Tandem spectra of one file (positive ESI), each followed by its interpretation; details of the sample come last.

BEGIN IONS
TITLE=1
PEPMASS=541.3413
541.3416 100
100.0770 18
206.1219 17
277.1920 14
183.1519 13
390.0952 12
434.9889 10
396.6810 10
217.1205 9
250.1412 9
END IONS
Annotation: Best ion formula, uncertain: C30H45N4O5+. This scan alone may not settle the call. Eluted at 162 s.

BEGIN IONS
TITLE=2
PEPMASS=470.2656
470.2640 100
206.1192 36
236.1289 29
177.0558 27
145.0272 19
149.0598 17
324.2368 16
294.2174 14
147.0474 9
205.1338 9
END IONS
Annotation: Best ion formula, uncertain: C26H36N3O5+. Eluted at 164 s.
Assigned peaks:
  470.2640 = C26H36N3O5+ (precursor)
  294.2174 = C16H28N3O2+
  236.1289 = C13H18NO3+
  206.1192 = C12H16NO2+
  205.1338 = C12H17N2O+
  177.0558 = C10H9O3+
  149.0598 = C9H9O2+

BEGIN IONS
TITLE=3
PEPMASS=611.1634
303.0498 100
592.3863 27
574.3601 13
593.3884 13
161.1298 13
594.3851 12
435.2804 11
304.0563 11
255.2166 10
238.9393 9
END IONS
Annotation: Best ion formula, uncertain: C27H31O16+. Eluted at 165 s.
Assigned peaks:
  303.0498 = C15H11O7+

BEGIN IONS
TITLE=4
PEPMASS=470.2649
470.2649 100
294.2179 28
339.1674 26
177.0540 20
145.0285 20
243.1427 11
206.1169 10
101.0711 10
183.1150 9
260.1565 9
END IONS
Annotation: Best ion formula, uncertain: C26H36N3O5+. This scan alone may not settle the call. Eluted at 166 s.
Assigned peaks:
  470.2649 = C26H36N3O5+ (precursor)
  294.2179 = C16H28N3O2+
  206.1169 = C12H16NO2+
  177.0540 = C10H9O3+
  145.0285 = C9H5O2+
  101.0711 = C4H9N2O+

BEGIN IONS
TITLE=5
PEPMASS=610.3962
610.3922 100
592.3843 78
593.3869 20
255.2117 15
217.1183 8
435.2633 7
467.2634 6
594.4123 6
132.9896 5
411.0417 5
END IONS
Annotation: Best ion formula, uncertain: C33H56NO9+. This scan alone may not settle the call. Eluted at 168 s.
Assigned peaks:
  610.3922 = C33H56NO9+ (precursor)
  592.3843 = C33H54NO8+ (loss of H2O)
  467.2634 = C25H39O8+
  255.2117 = C19H27+

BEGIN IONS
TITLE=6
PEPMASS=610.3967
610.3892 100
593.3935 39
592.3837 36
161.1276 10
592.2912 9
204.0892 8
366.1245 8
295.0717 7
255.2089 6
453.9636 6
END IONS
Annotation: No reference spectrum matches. No formula scored well. Precursor loses H2O to 592.3837. Eluted at 174 s.

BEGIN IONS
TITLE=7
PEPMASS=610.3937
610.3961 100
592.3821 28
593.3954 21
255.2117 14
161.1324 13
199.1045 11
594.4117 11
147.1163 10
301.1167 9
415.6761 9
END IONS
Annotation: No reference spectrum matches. No formula scored well. Precursor loses H2O to 592.3821. Small ions: 161.1324 C12H17+. Eluted at 185 s.

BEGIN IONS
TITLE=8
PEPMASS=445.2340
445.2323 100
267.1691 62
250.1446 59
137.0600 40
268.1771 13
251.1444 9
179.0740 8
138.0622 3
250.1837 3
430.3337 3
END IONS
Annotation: Tentatively JBIR-94, COc1cc(CCC(=O)NCCCCNC(=O)CCc2ccc(O)c(OC)c2)ccc1O (C24H32N2O6, [M+H]+). Eluted at 186 s.
Candidates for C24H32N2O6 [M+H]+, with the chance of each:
  65% JBIR-94, COc1cc(CCC(=O)NCCCCNC(=O)CCc2ccc(O)c(OC)c2)ccc1O
  35% other
Assigned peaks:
  445.2323 = C24H33N2O6+ (precursor)
  268.1771 = C11H26NO6+
  267.1691 = C14H23N2O3+
  251.1444 = C18H19O+
  250.1446 = C14H20NO3+
  137.0600 = C8H9O2+

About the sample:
Organism: Homo sapiens
MS platform: impact
Preparation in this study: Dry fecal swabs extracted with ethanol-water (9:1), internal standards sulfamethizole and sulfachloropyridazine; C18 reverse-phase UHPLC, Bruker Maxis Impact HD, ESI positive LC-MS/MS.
Extract: ethanol-water (9:1)
Time: day 0
Method: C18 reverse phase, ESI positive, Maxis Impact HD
Material: feces
Clinical group: healthy
Data set: Malawi Legume Study
